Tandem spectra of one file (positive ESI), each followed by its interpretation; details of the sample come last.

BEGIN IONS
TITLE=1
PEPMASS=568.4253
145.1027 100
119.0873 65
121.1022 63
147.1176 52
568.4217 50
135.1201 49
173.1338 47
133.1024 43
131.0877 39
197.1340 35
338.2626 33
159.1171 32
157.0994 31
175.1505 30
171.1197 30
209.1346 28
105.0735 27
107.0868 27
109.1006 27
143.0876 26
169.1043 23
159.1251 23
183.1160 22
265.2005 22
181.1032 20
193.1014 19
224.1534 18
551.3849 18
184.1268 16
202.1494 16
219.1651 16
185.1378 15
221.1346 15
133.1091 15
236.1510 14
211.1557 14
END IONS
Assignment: Best ion formula, uncertain: C40H55O2+. What was isolated is the M+1 isotope of that ion. tR 207 s. CE 20.

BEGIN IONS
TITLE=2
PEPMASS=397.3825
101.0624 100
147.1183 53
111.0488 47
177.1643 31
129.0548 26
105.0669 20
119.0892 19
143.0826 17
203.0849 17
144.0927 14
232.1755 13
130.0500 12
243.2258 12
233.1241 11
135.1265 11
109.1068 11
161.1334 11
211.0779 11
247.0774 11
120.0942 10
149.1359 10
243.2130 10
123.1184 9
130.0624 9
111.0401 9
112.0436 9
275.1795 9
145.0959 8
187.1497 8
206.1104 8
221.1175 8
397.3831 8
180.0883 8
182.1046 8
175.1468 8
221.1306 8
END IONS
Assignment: Best ion formula, uncertain: C29H49+. A better scan would help confirm this. Some main peaks are unassigned, so the spectrum may be mixed. tR 207 s. CE 20.

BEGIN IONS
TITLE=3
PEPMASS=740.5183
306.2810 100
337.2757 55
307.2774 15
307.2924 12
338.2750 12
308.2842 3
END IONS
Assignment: Likely LNAPE 18:2/N-18:2, CCCCCC=CCC=CCCCCCCCC(=O)NCCOP(=O)(O)OCC(O)COC(=O)CCCCCCCC=CCC=CCCCCC or a close isomer (C41H74NO8P, [M+H]+). tR 208 s. CE 20.
Ranked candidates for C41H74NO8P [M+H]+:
- LNAPE 18:2/N-18:2, CCCCCC=CCC=CCCCCCCCC(=O)NCCOP(=O)(O)OCC(O)COC(=O)CCCCCCCC=CCC=CCCCCC 0.73
- none of these 0.27
Peak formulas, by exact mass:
- m/z 306.2810 C20H36NO+
- m/z 337.2757 C21H37O3+

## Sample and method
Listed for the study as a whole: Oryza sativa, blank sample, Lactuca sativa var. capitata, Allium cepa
Mass spectrometer: Waters Xevo G2 Q-Tof
Sample metadata: tissue: leaf, stem; organism: Arctium lappa; cultivar: Yanagawarisou; growth med: soil (promix and vermiculite)
Title: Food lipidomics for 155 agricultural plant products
